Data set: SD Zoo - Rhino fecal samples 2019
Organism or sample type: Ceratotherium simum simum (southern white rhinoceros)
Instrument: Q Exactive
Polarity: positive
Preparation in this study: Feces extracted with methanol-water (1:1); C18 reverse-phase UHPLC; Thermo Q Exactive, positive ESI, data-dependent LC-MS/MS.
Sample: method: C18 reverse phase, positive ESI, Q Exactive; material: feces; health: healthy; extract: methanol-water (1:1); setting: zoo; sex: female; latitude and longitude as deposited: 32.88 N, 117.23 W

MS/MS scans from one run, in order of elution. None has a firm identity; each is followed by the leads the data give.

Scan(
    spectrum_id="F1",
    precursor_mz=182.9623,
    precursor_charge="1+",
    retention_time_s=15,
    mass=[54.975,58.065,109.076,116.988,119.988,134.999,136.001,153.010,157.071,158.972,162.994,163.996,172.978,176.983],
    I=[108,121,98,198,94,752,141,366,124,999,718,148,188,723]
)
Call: No formula scored well. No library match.

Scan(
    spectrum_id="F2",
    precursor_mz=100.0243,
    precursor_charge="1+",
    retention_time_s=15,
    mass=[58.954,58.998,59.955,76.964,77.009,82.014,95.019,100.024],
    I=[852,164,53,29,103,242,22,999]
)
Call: Likely magnesium adduct ion: MgC2H6NO2+.

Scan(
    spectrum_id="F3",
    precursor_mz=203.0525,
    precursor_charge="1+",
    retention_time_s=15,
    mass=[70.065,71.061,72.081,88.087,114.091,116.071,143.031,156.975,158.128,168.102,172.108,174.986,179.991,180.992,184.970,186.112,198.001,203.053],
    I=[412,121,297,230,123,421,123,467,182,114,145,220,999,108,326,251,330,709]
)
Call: Mass differences fit C2H4O2 to 143.031. Low-mass fragments fit 71.061 C3H7N2+. No formula scored well. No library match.

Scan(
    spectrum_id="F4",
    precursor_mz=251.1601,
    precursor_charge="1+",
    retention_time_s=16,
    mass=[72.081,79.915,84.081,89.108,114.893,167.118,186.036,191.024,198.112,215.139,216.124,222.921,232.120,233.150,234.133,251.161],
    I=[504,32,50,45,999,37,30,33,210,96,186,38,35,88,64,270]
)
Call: Ion C10H23N2O5+, likely [M+H]+ of C10H22N2O5; structure open.

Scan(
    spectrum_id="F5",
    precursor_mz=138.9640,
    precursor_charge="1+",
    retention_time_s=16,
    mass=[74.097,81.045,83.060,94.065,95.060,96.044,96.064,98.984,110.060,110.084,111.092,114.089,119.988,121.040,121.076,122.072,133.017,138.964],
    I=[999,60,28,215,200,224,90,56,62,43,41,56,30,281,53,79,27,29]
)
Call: No formula scored well. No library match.

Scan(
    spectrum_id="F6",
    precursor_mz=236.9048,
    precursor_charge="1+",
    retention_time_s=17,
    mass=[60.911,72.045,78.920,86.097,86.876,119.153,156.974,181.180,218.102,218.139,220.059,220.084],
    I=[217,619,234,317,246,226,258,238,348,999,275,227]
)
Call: No formula scored well. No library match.

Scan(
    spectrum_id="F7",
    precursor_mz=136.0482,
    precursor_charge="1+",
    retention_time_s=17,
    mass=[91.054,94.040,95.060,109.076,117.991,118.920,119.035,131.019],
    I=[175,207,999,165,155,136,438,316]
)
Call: Tentative composition C4H7N3NaO+. This ion alone may not settle the call.

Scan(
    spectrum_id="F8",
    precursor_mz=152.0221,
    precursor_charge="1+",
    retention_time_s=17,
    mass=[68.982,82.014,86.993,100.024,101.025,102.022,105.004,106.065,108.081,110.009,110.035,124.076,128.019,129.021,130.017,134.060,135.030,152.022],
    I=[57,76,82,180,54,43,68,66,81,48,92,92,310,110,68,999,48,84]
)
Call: Tentative composition C4H7KN3O+. This ion alone may not settle the call.

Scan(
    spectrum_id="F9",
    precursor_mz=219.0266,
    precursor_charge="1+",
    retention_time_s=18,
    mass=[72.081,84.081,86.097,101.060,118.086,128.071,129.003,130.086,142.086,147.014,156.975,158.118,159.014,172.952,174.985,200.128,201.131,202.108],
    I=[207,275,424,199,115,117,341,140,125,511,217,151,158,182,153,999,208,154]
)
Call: No formula scored well. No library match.

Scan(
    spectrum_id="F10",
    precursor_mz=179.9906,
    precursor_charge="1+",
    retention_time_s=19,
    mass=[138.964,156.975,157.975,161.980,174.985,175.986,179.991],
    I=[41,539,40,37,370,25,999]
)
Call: Reads as inorganic or metal-containing ion.

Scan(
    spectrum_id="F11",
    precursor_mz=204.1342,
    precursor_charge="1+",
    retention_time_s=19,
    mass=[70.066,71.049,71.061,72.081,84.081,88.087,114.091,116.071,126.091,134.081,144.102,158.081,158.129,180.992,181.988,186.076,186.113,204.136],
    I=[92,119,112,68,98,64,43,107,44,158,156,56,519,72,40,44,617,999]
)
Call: Mass differences fit CH2O2 to 158.129. Low-mass fragments fit 158.129 C7H16N3O+, 158.081 C7H12NO3+, 144.102 C7H14NO2+, 134.081 C5H12NO3+, 126.091 C7H12NO+, 116.071 C5H10NO2+, 114.091 C6H12NO+, 88.087 C3H10N3+, 84.081 C5H10N+, 72.081 C4H10N+, 71.061 C3H7N2+, 71.049 C4H7O+, 70.066 C4H8N+. Possible markers: 84.081 (lysine or pipecolate immonium). No formula scored well. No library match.

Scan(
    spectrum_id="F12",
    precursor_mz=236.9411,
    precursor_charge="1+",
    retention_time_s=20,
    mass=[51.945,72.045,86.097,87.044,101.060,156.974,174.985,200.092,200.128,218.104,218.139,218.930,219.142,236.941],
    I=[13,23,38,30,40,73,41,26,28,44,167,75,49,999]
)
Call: Reads as inorganic or metal-containing ion. This scan alone may not settle the call.

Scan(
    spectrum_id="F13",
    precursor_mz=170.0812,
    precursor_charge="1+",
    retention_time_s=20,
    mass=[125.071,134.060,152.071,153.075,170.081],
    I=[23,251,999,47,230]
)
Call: [M+H]+ of C8H11NO3, probably pyridoxine, Cc1ncc(CO)c(CO)c1O. Likely class: Pyridines and derivatives.
Ranked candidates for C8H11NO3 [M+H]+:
  pyridoxine, Cc1ncc(CO)c(CO)c1O 0.80
  other 0.20
Peaks:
  134.060 = C8H8NO+ loss of 2 H2O
  152.071 = C8H10NO2+ loss of H2O
  170.081 = C8H12NO3+ precursor

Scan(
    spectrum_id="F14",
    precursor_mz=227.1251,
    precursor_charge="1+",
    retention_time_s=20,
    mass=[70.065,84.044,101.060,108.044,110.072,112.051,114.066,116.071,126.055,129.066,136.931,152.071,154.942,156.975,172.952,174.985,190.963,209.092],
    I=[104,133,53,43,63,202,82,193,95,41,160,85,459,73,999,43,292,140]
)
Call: Tentative composition C8H15N6O2+. This ion alone may not settle the call. Some main peaks are unassigned, so the spectrum may be mixed.

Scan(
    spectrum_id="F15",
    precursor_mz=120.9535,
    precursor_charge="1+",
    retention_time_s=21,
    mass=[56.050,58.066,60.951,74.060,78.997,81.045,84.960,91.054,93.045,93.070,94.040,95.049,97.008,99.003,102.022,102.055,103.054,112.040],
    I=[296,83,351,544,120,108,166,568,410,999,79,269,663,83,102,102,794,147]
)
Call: No formula scored well. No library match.

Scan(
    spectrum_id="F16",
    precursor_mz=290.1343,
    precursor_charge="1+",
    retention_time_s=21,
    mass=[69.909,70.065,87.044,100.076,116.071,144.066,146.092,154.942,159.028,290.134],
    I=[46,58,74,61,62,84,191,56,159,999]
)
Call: Low-mass fragments fit 146.092 C5H12N3O2+, 144.066 C6H10NO3+, 116.071 C5H10NO2+, 100.076 C5H10NO+, 87.044 C4H7O2+, 70.065 C4H8N+. Possible markers: 70.065 (proline immonium). No formula scored well. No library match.

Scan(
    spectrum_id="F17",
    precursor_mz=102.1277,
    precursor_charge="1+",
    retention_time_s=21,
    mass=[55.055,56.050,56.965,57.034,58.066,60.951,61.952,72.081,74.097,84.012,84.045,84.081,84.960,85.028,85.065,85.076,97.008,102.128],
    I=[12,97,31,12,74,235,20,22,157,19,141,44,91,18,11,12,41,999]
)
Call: Ion C6H16N+, likely [M+H]+ of C6H15N; structure open.

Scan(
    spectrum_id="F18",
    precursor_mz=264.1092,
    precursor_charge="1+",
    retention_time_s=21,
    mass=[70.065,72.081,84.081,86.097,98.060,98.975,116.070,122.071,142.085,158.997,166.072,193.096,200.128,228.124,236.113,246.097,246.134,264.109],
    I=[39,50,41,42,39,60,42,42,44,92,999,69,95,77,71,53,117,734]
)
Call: Tentative composition C11H14N5O3+.
Peaks:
  72.081 = C4H10N+ loss of C7H4N4O3
  84.081 = C5H10N+ loss of C6H4N4O3
  116.070 = C5H10NO2+ loss of C6H4N4O
  122.071 = C6H8N3+ loss of C5H6N2O3
  142.085 = C7H12NO2+ loss of C4H2N4O
  166.072 = C6H8N5O+ loss of C5H6O2
  236.113 = C10H14N5O2+ loss of CO
  264.109 = C11H14N5O3+ precursor

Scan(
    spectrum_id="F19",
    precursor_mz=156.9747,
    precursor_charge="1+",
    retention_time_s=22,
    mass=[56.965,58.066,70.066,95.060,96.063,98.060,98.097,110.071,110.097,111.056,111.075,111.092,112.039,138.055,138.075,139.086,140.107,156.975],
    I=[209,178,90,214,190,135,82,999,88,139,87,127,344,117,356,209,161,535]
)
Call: No formula scored well. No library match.

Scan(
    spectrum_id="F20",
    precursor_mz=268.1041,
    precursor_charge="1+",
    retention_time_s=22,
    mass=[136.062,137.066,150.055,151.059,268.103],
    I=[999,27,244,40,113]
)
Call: [M+H]+ of C10H13N5O4, probably Adenosine, Nc1ncnc2c1ncn2C1OC(CO)C(O)C1O.
Ranked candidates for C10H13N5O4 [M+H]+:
  Adenosine, Nc1ncnc2c1ncn2C1OC(CO)C(O)C1O 0.76
  other 0.24
Peaks:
  136.062 = C5H6N5+ protonated adenine
  150.055 = C8H8NO2+ loss of C2H6N4O2
  268.103 = C10H14N5O4+ precursor

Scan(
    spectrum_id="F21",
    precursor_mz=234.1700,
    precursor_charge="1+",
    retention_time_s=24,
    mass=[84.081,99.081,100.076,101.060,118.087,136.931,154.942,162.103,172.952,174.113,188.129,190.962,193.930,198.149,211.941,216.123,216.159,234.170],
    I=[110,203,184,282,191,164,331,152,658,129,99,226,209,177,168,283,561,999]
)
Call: Ion C11H24NO4+, likely [M+H]+ of C11H23NO4; structure open.
Peaks:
  84.081 = C5H10N+ loss of C6H14O4
  99.081 = C6H11O+ loss of C5H13NO3
  100.076 = C5H10NO+ loss of C6H14O3
  101.060 = C5H9O2+ loss of C6H15NO2
  118.087 = C5H12NO2+ loss of C6H12O2
  174.113 = C8H16NO3+ loss of C3H8O
  188.129 = C9H18NO3+ loss of C2H6O
  198.149 = C11H20NO2+ loss of 2 H2O
  216.159 = C11H22NO3+ loss of H2O
  234.170 = C11H24NO4+ precursor

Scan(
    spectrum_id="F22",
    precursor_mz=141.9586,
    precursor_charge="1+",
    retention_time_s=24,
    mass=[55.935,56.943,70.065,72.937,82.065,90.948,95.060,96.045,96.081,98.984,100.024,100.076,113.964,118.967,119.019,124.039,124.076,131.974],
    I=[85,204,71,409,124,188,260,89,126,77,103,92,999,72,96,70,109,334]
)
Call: Likely iron adduct ion: FeC3H4NO2+.

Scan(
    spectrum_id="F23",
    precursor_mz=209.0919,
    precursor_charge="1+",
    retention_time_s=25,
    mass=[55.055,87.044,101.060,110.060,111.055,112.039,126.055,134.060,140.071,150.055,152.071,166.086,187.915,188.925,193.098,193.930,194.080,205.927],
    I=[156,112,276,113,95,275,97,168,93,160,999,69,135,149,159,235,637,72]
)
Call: Tentative composition C10H13N2O3+.
Peaks:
  55.055 = C4H7+ loss of C6H6N2O3
  87.044 = C4H7O2+ loss of C6H6N2O
  101.060 = C5H9O2+ loss of C5H4N2O
  110.060 = C6H8NO+ loss of C4H5NO2
  111.055 = C5H7N2O+ loss of C5H6O2
  112.039 = C5H6NO2+ loss of C5H7NO
  126.055 = C6H8NO2+ loss of C4H5NO
  134.060 = C8H8NO+ loss of C2H5NO2
  140.071 = C7H10NO2+ loss of C3H3NO
  150.055 = C8H8NO2+ loss of C2H5NO
  152.071 = C8H10NO2+ loss of C2H3NO
  166.086 = C9H12NO2+ loss of HNCO

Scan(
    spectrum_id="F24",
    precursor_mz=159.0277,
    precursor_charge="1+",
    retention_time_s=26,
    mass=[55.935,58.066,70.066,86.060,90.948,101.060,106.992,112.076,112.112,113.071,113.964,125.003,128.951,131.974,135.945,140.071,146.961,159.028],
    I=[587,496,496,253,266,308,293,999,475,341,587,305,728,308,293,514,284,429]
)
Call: No formula scored well. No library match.

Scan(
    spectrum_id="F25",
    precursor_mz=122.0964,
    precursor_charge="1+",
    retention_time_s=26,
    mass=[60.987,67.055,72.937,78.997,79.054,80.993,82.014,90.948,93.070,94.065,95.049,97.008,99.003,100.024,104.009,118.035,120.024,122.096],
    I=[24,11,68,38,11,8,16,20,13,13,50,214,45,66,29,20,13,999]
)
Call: The ion is C8H12N+. This scan alone may not settle the call.
